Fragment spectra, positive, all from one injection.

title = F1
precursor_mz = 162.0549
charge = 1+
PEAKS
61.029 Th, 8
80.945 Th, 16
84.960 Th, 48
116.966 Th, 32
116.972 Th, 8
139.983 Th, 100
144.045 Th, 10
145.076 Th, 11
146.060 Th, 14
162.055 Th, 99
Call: Ion formula probably C9H8NO2+. May be an in-source fragment. Much of the strong signal is not assigned to this ion. Eluted at 44 s.

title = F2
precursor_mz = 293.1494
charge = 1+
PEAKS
70.065 Th, 28 C4H8N+
81.034 Th, 13 C5H5O+
83.049 Th, 11 C5H7O+
91.054 Th, 6 C7H7+
96.044 Th, 29 C5H6NO+
101.060 Th, 7 C5H9O2+
114.055 Th, 32 C5H8NO2+
116.071 Th, 21 C5H10NO2+
152.107 Th, 5 C9H14NO+
293.149 Th, 100 C15H21N2O4+ precursor
Call: Ion formula probably C15H21N2O4+. This ion alone may not settle the call. Estimated probability 0.57. Eluted at 45 s.

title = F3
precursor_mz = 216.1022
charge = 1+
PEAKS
96.044 Th, 28 C5H6NO+
121.065 Th, 100 C8H9O+
122.068 Th, 9
130.050 Th, 20
138.092 Th, 18
148.061 Th, 13
152.107 Th, 10
180.102 Th, 7
198.113 Th, 46
216.102 Th, 24 C13H14NO2+ precursor
Call: Ion formula probably C13H14NO2+. Estimated probability 0.62. Eluted at 45 s.

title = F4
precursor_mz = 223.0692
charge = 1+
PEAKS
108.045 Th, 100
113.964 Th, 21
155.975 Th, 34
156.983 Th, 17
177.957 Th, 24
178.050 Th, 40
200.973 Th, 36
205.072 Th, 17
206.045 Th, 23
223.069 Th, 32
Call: The ion is C8H12N2NaO4+. This ion alone may not settle the call. Much of the strong signal is not assigned to this ion. Eluted at 45 s.

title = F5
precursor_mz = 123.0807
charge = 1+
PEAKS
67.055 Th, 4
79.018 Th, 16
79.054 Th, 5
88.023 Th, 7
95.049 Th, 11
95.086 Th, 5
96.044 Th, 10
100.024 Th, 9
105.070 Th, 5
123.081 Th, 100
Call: Likely formula C8H10O ([M+H]+, ion C8H11O+). Eluted at 47 s.

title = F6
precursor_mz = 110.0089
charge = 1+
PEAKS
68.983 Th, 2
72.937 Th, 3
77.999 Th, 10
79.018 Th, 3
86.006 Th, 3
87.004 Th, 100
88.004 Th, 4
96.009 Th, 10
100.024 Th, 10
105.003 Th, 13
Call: Probably not a sample metabolite as such: magnesium adduct ion, MgC3H4NO2+. Estimated probability 0.94. Eluted at 47 s.

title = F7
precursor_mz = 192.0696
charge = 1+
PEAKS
55.018 Th, 15 C3H3O+
86.060 Th, 63 C4H8NO+ from *CCNC(C)=O
105.001 Th, 31 C3H5O2S+
132.048 Th, 100 C5H10NOS+ from *CSCCNC(C)=O
133.032 Th, 34 C5H9O2S+ from *CCSCCC(=O)O
137.060 Th, 12
146.060 Th, 11
170.914 Th, 11
170.973 Th, 27
188.925 Th, 22
Call: Likely 3-(2-acetamidoethylsulfanyl)propanoic acid, CC(=O)NCCSCCC(=O)O (C7H13NO3S, [M+H]+). Estimated probability 0.71. Eluted at 47 s.
Ranked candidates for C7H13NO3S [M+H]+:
0.71 3-(2-acetamidoethylsulfanyl)propanoic acid, CC(=O)NCCSCCC(=O)O
0.29 not listed

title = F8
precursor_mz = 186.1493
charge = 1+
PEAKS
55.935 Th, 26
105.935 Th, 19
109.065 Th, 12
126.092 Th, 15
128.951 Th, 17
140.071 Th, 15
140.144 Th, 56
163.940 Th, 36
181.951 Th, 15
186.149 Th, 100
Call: Likely formula C10H19NO2 ([M+H]+, ion C10H20NO2+). Eluted at 48 s.

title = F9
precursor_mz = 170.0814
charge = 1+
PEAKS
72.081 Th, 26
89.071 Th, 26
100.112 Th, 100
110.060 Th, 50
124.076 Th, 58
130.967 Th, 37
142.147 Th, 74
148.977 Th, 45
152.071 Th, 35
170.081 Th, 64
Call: Likely formula C8H11NO3 ([M+H]+, ion C8H12NO3+). Much of the strong signal is not assigned to this ion. Eluted at 49 s.

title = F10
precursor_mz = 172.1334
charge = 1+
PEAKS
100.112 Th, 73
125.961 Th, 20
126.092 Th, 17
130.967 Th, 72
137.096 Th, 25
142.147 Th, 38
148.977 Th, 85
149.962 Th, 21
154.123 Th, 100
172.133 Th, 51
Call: [M+H]+ of C9H17NO2; probably gabapentin, NCC1(CC(=O)O)CCCCC1 or a near isomer. Eluted at 50 s.

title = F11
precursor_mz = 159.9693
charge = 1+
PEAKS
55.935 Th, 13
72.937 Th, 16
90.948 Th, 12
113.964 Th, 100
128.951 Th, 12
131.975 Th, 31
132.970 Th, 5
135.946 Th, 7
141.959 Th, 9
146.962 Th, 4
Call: Reads as inorganic or metal-containing ion. Estimated probability 0.80. Eluted at 51 s.

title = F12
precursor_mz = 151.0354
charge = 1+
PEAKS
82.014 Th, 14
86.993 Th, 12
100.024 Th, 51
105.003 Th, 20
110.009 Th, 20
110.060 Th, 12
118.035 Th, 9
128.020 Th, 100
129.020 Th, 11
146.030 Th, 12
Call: Probably not a sample metabolite as such: magnesium adduct ion, MgC5H7N2O2+. Estimated probability 0.79. Eluted at 51 s.

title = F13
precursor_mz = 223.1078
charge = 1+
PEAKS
113.964 Th, 21
120.081 Th, 100 C8H10N+
124.076 Th, 15 C7H10NO+
137.964 Th, 14
141.959 Th, 21
155.975 Th, 31
156.983 Th, 16
166.087 Th, 62 C9H12NO2+
177.102 Th, 22 C10H13N2O+
200.973 Th, 33
Call: [M+H]+ of C11H14N2O3; probably Glycyl-phenylalanine, NCC(=O)NC(Cc1ccccc1)C(=O)O or a near isomer. Estimated probability 0.83. Eluted at 52 s.
Ranked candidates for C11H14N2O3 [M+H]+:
0.83 Glycyl-phenylalanine, NCC(=O)NC(Cc1ccccc1)C(=O)O
0.17 not listed

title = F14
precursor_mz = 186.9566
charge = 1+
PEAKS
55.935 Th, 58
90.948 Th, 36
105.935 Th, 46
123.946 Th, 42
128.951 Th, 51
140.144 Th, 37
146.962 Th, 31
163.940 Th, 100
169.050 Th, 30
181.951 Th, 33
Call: Reads as inorganic or metal-containing ion. Estimated probability 0.80. Eluted at 53 s.

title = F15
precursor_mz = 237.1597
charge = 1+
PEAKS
55.055 Th, 20 C4H7+
90.977 Th, 33
100.076 Th, 19 C5H10NO+
101.060 Th, 44 C5H9O2+
118.086 Th, 20 C5H12NO2+
121.065 Th, 31 C8H9O+
137.108 Th, 41 C8H13N2+
192.066 Th, 35
213.923 Th, 25
237.160 Th, 100 C13H21N2O2+ precursor
Call: The ion is C13H21N2O2+. A better scan would help confirm this. Estimated probability 0.97. Eluted at 54 s.

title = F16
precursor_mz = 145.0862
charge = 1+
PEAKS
72.081 Th, 9
81.070 Th, 100 C6H9+
84.960 Th, 13
100.076 Th, 8
100.112 Th, 44
101.060 Th, 8 C5H9O2+
109.065 Th, 15 C7H9O+
121.966 Th, 10
122.019 Th, 43
127.076 Th, 44 C7H11O2+
Call: Likely formula C7H12O3 ([M+H]+, ion C7H13O3+). Estimated probability 0.90. Eluted at 55 s.

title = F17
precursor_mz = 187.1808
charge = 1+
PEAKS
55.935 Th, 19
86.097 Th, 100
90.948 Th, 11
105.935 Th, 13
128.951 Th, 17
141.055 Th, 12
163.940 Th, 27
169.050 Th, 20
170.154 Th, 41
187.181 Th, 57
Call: Likely formula C10H22N2O ([M+H]+, ion C10H23N2O+). Eluted at 56 s.

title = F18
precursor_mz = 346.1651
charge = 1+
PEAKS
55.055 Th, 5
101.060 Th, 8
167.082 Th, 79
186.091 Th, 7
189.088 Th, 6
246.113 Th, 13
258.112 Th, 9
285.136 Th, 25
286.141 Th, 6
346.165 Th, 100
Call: Ion formula probably C19H24NO5+. A better scan would help confirm this. Eluted at 57 s.

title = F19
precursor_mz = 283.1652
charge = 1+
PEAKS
55.055 Th, 5 C4H7+
83.060 Th, 14 C4H7N2+
89.060 Th, 2
101.060 Th, 6 C5H9O2+
140.071 Th, 1 C7H10NO2+
160.076 Th, 1
164.931 Th, 1
183.113 Th, 17 C9H15N2O2+
184.117 Th, 2
283.165 Th, 100 C14H23N2O4+ precursor
Call: Ion formula probably C14H23N2O4+. Estimated probability 0.62. Eluted at 58 s.
Ranked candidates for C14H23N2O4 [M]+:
0.16 Cc1n(CCCCC(=O)O)cc[n+]1CCCCC(=O)O (in silico)
0.84 not listed

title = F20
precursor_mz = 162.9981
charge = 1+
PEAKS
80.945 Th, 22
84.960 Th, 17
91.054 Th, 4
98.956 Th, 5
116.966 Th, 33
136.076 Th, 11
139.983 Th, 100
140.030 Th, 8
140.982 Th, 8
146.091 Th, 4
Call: Reads as inorganic or metal-containing ion. Estimated probability 0.80. Eluted at 58 s.

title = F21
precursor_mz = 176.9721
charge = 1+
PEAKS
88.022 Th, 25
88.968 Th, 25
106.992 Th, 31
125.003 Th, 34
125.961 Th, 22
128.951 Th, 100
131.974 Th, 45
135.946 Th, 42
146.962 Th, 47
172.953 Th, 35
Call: Reads as inorganic or metal-containing ion. Estimated probability 0.80. Eluted at 58 s.

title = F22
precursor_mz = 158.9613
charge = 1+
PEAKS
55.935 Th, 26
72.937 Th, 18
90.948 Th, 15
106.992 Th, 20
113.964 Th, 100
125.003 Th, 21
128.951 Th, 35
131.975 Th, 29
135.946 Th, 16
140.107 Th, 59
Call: Reads as inorganic or metal-containing ion. Estimated probability 0.80. Eluted at 59 s.

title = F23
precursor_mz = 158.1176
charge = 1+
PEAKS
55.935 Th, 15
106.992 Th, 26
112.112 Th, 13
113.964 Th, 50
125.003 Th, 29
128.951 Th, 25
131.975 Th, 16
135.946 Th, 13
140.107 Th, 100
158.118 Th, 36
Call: The ion is C8H16NO2+. Much of the strong signal is not assigned to this ion. Eluted at 59 s.

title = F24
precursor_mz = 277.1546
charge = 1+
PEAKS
70.065 Th, 25 C4H8N+
80.050 Th, 14 C5H6N+
83.049 Th, 6 C5H7O+
114.055 Th, 34 C5H8NO2+
116.071 Th, 19 C5H10NO2+
149.024 Th, 7 C8H5O3+
183.113 Th, 5 C9H15N2O2+
215.140 Th, 6
253.880 Th, 6
277.155 Th, 100 C15H21N2O3+ precursor
Call: Tentatively O=C(O)C1CCCN1C(=O)CCCC[n+]1ccccc1 (C15H21N2O3, [M]+). Class: Carboxylic acids and derivatives. Estimated probability 0.67. Eluted at 60 s.
Ranked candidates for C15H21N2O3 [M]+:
0.67 O=C(O)C1CCCN1C(=O)CCCC[n+]1ccccc1
0.33 not listed

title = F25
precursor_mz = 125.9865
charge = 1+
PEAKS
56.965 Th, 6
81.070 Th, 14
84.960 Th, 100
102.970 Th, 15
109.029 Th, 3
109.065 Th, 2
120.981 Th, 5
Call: Probably not a sample metabolite as such: calcium adduct ion, CaC3H4NO2+. Estimated probability 0.65. Eluted at 60 s.

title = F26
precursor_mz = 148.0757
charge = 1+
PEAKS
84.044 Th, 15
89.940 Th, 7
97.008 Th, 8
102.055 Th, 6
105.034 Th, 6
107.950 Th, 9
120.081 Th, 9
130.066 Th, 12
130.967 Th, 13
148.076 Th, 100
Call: Likely formula C9H9NO ([M+H]+, ion C9H10NO+). Eluted at 62 s.

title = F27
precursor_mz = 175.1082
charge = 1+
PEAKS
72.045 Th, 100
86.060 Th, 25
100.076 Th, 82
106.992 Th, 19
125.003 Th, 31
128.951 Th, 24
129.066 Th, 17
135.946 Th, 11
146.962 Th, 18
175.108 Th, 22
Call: Mass differences fit C2H6O to 129.066, C2H5NO2 to 100.076. By mass alone: 129.066 C5H9N2O2+, 100.076 C5H10NO+, 86.060 C4H8NO+, 72.045 C3H6NO+. No formula scored well. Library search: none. Eluted at 63 s.

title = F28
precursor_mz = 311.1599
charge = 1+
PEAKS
55.055 Th, 14 C4H7+
70.065 Th, 15 C4H8N+
101.060 Th, 45 C5H9O2+
111.056 Th, 67 C5H7N2O+
136.076 Th, 13 C8H10NO+
211.108 Th, 83 C10H15N2O3+
248.901 Th, 17
249.124 Th, 18 C13H17N2O3+
254.105 Th, 12
311.160 Th, 100 C15H23N2O5+ precursor
Call: Ion formula probably C15H23N2O5+. May be an in-source fragment. Estimated probability 0.68. Eluted at 63 s.

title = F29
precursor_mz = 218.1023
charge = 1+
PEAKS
84.045 Th, 58 C4H6NO+
88.039 Th, 6 C3H6NO2+
100.076 Th, 8 C5H10NO+
102.055 Th, 26 C4H8NO2+
132.081 Th, 14
144.066 Th, 10 C6H10NO3+
146.060 Th, 12 C9H8NO+
158.081 Th, 100 C7H12NO3+
159.085 Th, 9
188.071 Th, 20
Call: Tentatively 4-acetamido-5-ethoxy-5-oxopentanoic acid, CCOC(=O)C(CCC(=O)O)NC(C)=O (C9H15NO5, [M+H]+). Class: Carboxylic acids and derivatives. Estimated probability 0.62. Eluted at 64 s.
Ranked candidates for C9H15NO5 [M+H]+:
0.62 4-acetamido-5-ethoxy-5-oxopentanoic acid, CCOC(=O)C(CCC(=O)O)NC(C)=O
0.04 2-(butanoylamino)pentanedioic acid, CCCC(=O)NC(CCC(=O)O)C(=O)O
0.04 2-acetamido-5-ethoxy-5-oxopentanoic acid, CCOC(=O)CCC(NC(C)=O)C(=O)O
0.30 not listed

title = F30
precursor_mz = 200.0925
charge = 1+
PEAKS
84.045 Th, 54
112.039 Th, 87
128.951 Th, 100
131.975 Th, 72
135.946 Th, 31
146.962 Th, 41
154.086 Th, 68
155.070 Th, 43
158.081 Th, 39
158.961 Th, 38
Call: Ion formula probably C9H14NO4+. A better scan would help confirm this. Much of the strong signal is not assigned to this ion. Eluted at 65 s.
